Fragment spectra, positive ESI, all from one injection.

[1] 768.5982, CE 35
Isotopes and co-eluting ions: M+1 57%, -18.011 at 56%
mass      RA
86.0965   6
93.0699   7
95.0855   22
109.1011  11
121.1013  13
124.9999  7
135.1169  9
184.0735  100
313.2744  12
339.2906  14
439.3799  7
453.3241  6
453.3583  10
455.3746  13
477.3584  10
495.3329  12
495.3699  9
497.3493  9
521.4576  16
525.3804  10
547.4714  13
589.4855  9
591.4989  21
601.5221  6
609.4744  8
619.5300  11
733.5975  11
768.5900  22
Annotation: Small ions: 109.1011 C8H13+, 95.0855 C7H11+, 93.0699 C7H9+, 86.0965 C5H12N+. It comes off at 424 s.

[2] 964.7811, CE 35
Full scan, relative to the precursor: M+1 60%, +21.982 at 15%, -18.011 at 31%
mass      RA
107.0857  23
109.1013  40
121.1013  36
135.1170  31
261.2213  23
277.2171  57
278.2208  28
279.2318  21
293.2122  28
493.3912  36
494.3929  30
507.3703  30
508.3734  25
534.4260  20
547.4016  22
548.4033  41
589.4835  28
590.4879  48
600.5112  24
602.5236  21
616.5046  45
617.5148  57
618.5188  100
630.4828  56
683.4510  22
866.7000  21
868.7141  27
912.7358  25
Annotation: Small ions: 109.1013 C8H13+, 107.0857 C8H11+. It comes off at 424 s.

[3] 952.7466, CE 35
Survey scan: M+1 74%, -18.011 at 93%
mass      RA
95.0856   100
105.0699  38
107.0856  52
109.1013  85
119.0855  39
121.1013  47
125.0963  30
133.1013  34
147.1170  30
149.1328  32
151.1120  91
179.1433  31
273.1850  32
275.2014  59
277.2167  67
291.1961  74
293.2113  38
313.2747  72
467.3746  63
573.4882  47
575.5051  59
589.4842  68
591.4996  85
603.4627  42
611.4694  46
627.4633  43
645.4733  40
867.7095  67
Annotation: Small ions: 151.1120 C10H15O+, 149.1328 C11H17+, 147.1170 C11H15+, 133.1013 C10H13+, 125.0963 C8H13O+, 119.0855 C9H11+, 109.1013 C8H13+, 107.0856 C8H11+, 105.0699 C8H9+, 95.0856 C7H11+. It comes off at 424 s.

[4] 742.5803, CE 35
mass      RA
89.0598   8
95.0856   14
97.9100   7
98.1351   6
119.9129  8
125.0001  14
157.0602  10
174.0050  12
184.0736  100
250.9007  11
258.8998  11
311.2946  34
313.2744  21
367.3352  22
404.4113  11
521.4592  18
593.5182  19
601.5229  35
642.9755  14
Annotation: Small ions: 157.0602 C6H9N2O3+, 95.0856 C7H11+, 89.0598 C4H9O2+. The spectrum may be mixed. It comes off at 424 s.

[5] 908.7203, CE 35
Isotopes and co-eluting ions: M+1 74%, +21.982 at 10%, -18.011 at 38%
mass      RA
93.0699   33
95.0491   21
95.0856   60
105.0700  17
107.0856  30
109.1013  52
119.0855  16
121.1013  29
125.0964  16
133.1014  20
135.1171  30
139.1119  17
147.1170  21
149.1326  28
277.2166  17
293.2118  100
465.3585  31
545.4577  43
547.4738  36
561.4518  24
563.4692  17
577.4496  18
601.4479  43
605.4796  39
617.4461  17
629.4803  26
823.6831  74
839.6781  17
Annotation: Small ions: 149.1326 C11H17+, 147.1170 C11H15+, 139.1119 C9H15O+, 133.1014 C10H13+, 125.0964 C8H13O+, 119.0855 C9H11+, 109.1013 C8H13+, 107.0856 C8H11+, 105.0700 C8H9+, 95.0856 C7H11+, 95.0491 C6H7O+, 93.0699 C7H9+. It comes off at 424 s.

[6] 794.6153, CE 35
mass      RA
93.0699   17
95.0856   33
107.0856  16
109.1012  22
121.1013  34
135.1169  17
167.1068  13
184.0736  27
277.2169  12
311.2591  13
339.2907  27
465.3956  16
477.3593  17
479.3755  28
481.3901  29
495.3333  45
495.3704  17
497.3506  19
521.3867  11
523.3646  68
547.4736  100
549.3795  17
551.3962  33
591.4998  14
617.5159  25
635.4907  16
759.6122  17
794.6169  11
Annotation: Small ions: 109.1012 C8H13+, 107.0856 C8H11+, 95.0856 C7H11+, 93.0699 C7H9+. The spectrum may be mixed. It comes off at 425 s.

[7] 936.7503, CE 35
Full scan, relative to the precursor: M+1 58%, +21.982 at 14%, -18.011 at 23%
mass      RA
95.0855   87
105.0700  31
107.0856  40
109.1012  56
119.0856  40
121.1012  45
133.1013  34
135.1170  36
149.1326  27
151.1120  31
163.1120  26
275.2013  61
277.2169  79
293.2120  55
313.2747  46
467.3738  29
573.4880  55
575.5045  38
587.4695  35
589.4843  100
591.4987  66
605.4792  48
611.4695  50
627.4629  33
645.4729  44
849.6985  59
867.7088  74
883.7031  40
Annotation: Best ion formula, uncertain: C55H102NO10+. It comes off at 425 s.
Peak formulas, by exact mass: 883.7031: C55H95O8+ (loss of 2 H2O + NH3) | 605.4792: C37H65O6+ | 591.4987: C37H67O5+ | 589.4843: C37H65O5+ | 587.4695: C37H63O5+ | 575.5045: C37H67O4+ | 573.4880: C37H65O4+ | 467.3738: C28H51O5+ | 313.2747: C19H37O3+ | 293.2120: C18H29O3+ | 277.2169: C18H29O2+ | 275.2013: C18H27O2+ | 163.1120: C11H15O+ | 151.1120: C10H15O+ | 149.1326: C11H17+ | 133.1013: C10H13+ | 119.0856: C9H11+ | 109.1012: C8H13+ | 107.0856: C8H11+ | 105.0700: C8H9+ | 95.0855: C7H11+

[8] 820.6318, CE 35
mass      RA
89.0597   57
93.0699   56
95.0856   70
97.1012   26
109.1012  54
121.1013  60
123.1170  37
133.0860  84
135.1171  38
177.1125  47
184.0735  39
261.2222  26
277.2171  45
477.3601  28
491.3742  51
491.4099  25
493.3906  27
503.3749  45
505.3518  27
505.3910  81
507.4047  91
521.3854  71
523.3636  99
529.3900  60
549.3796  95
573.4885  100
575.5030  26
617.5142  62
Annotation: Small ions: 133.0860 C6H13O3+, 123.1170 C9H15+, 109.1012 C8H13+, 97.1012 C7H13+, 95.0856 C7H11+, 93.0699 C7H9+, 89.0597 C4H9O2+. Commonly read as 133.0860 (polyethylene glycol unit), 89.0597 (polyethylene glycol unit), though other structures fit. The spectrum may be mixed. It comes off at 425 s.

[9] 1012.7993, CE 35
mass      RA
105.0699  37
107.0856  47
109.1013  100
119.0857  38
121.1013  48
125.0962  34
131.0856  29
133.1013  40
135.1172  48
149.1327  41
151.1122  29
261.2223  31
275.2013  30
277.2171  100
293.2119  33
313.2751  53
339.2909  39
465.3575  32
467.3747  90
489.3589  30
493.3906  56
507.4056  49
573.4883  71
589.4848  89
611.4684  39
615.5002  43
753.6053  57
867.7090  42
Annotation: Best ion formula, uncertain: C58H110NO12+. This scan alone may not settle the call. It comes off at 426 s.
Peak formulas, by exact mass: 867.7090: C55H95O7+ | 589.4848: C37H65O5+ | 573.4883: C37H65O4+ | 507.4056: C31H55O5+ | 493.3906: C30H53O5+ | 489.3589: C30H49O5+ | 467.3747: C28H51O5+ | 465.3575: C28H49O5+ | 339.2909: C21H39O3+ | 313.2751: C19H37O3+ | 293.2119: C18H29O3+ | 277.2171: C18H29O2+ | 275.2013: C18H27O2+ | 261.2223: C18H29O+ | 151.1122: C10H15O+ | 149.1327: C11H17+ | 133.1013: C10H13+ | 131.0856: C10H11+ | 125.0962: C8H13O+ | 119.0857: C9H11+ | 109.1013: C8H13+ | 107.0856: C8H11+ | 105.0699: C8H9+

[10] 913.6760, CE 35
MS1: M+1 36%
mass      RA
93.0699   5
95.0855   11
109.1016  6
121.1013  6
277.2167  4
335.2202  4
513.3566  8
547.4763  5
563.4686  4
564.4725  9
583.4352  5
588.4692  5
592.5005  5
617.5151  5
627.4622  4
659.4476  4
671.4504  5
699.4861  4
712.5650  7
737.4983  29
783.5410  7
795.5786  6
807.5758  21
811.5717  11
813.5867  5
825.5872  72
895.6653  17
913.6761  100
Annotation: Precursor loses H2O to 895.6653. Small ions: 109.1016 C8H13+, 95.0855 C7H11+, 93.0699 C7H9+. It comes off at 426 s.

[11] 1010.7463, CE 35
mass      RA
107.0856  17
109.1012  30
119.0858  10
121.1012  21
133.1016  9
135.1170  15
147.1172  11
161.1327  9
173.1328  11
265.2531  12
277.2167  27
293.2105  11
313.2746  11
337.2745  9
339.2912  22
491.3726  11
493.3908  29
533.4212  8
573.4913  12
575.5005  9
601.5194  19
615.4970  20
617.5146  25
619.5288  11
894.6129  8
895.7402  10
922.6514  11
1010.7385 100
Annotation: Small ions: 173.1328 C13H17+, 161.1327 C12H17+, 147.1172 C11H15+, 133.1016 C10H13+, 119.0858 C9H11+, 109.1012 C8H13+, 107.0856 C8H11+. The spectrum may be mixed. It comes off at 426 s.

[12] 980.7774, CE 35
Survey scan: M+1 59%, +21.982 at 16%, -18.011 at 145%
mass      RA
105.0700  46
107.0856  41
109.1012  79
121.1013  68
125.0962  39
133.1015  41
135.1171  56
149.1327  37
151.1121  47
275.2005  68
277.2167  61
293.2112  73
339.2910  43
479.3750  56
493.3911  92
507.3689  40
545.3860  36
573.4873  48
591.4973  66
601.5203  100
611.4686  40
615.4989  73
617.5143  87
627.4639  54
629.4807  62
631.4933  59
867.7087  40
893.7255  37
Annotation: Small ions: 151.1121 C10H15O+, 149.1327 C11H17+, 133.1015 C10H13+, 125.0962 C8H13O+, 109.1012 C8H13+, 107.0856 C8H11+, 105.0700 C8H9+. It comes off at 426 s.

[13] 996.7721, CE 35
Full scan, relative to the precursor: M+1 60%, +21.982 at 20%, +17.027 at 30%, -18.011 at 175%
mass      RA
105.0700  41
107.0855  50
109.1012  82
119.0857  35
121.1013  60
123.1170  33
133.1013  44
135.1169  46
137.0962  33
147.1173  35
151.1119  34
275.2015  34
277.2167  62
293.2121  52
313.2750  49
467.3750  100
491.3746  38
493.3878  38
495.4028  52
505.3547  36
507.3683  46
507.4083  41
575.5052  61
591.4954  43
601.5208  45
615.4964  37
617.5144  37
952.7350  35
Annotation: Small ions: 151.1119 C10H15O+, 147.1173 C11H15+, 137.0962 C9H13O+, 133.1013 C10H13+, 123.1170 C9H15+, 119.0857 C9H11+, 109.1012 C8H13+, 107.0855 C8H11+, 105.0700 C8H9+. It comes off at 426 s.

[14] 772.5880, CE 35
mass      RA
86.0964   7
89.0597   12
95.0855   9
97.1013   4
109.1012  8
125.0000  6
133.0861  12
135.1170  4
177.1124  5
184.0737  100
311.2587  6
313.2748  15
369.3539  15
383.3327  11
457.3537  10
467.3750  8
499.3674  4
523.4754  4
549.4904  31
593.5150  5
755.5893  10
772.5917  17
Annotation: Best ion formula, uncertain: C43H83NO8P+. Class: Glycerophospholipids. It comes off at 426 s.
Peak formulas, by exact mass: 772.5917: precursor | 593.5150: C37H69O5+ | 549.4904: C35H65O4+ | 467.3750: C28H51O5+ | 383.3327: C27H43O+ | 313.2748: C19H37O3+ | 311.2587: C19H35O3+ | 184.0737: C5H15NO4P+ | 125.0000: C2H6O4P+ | 109.1012: C8H13+ | 97.1013: C7H13+ | 95.0855: C7H11+ | 86.0964: C5H12N+

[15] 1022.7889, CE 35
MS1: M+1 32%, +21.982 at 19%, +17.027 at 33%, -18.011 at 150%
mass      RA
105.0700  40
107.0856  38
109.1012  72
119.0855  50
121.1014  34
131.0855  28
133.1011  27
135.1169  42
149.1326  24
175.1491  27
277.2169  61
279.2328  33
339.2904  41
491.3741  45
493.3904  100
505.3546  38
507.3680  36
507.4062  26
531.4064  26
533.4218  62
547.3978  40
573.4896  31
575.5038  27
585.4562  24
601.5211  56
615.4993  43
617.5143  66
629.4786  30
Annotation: Small ions: 149.1326 C11H17+, 133.1011 C10H13+, 131.0855 C10H11+, 119.0855 C9H11+, 109.1012 C8H13+, 107.0856 C8H11+, 105.0700 C8H9+. It comes off at 426 s.

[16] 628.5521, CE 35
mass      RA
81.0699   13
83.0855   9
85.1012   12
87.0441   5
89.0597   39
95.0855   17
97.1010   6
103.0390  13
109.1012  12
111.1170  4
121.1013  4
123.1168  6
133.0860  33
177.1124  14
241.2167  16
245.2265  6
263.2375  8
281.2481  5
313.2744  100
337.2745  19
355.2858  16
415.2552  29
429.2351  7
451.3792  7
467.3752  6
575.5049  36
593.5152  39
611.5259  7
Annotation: Best ion formula, uncertain: C37H74NO6+. The spectrum may be mixed. It comes off at 427 s.
Peak formulas, by exact mass: 611.5259: C37H71O6+ (loss of NH3) | 593.5152: C37H69O5+ (loss of H2O + NH3) | 575.5049: C37H67O4+ (loss of 2 H2O + NH3) | 355.2858: C21H39O4+ | 337.2745: C21H37O3+ | 313.2744: C19H37O3+ | 281.2481: C18H33O2+ | 263.2375: C18H31O+ | 245.2265: C18H29+ | 241.2167: C15H29O2+ | 123.1168: C9H15+ | 111.1170: C8H15+ | 109.1012: C8H13+ | 103.0390: C4H7O3+ | 97.1010: C7H13+ | 95.0855: C7H11+ | 87.0441: C4H7O2+ | 85.1012: C6H13+ | 83.0855: C6H11+ | 81.0699: C6H9+

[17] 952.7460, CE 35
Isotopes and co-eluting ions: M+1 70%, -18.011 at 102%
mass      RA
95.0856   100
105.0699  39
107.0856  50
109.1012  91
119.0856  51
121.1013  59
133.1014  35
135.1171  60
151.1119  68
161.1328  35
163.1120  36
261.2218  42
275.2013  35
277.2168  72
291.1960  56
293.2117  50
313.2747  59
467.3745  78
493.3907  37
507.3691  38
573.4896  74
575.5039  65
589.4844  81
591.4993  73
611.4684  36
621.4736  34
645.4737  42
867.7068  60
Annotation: Small ions: 163.1120 C11H15O+, 161.1328 C12H17+, 151.1119 C10H15O+, 133.1014 C10H13+, 119.0856 C9H11+, 109.1012 C8H13+, 107.0856 C8H11+, 105.0699 C8H9+, 95.0856 C7H11+. It comes off at 427 s.

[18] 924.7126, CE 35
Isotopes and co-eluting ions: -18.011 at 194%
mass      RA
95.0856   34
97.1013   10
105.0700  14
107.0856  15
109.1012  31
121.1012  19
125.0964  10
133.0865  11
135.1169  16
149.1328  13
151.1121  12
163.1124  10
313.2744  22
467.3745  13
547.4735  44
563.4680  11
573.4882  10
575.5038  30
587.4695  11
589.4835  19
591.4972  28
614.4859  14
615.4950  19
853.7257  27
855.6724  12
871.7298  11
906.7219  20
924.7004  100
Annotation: Small ions: 163.1124 C11H15O+, 151.1121 C10H15O+, 149.1328 C11H17+, 133.0865 C6H13O3+, 125.0964 C8H13O+, 109.1012 C8H13+, 107.0856 C8H11+, 105.0700 C8H9+, 97.1013 C7H13+, 95.0856 C7H11+. Commonly read as 133.0865 (polyethylene glycol unit), though other structures fit. It comes off at 429 s.

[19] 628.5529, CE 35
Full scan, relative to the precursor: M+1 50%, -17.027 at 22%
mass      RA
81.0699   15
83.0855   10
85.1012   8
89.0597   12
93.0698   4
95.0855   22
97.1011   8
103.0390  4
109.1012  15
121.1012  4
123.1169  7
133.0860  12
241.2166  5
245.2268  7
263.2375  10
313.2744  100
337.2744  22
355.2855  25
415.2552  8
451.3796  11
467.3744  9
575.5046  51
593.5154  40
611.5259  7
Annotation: C37H74NO6+; most likely C37H70O6 as [M+NH4]+. No structure assigned. It comes off at 430 s.
Peak formulas, by exact mass: 611.5259: C37H71O6+ (loss of NH3) | 593.5154: C37H69O5+ (loss of H2O + NH3) | 575.5046: C37H67O4+ (loss of 2 H2O + NH3) | 355.2855: C21H39O4+ | 337.2744: C21H37O3+ | 313.2744: C19H37O3+ | 263.2375: C18H31O+ | 245.2268: C18H29+ | 241.2166: C15H29O2+ | 123.1169: C9H15+ | 109.1012: C8H13+ | 103.0390: C4H7O3+ | 97.1011: C7H13+ | 95.0855: C7H11+ | 93.0698: C7H9+ | 85.1012: C6H13+ | 83.0855: C6H11+ | 81.0699: C6H9+

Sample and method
Organism: Homo sapiens
Instrument: Obitrap ID-X Tribrid
Study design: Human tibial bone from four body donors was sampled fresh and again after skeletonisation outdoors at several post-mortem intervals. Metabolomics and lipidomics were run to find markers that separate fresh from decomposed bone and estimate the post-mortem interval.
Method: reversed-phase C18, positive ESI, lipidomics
Decomposition stage: Fresh
Clinical group: deceased body donor
Time: 2-10 days (fresh, pre-placement)
Material: tibial bone
Project: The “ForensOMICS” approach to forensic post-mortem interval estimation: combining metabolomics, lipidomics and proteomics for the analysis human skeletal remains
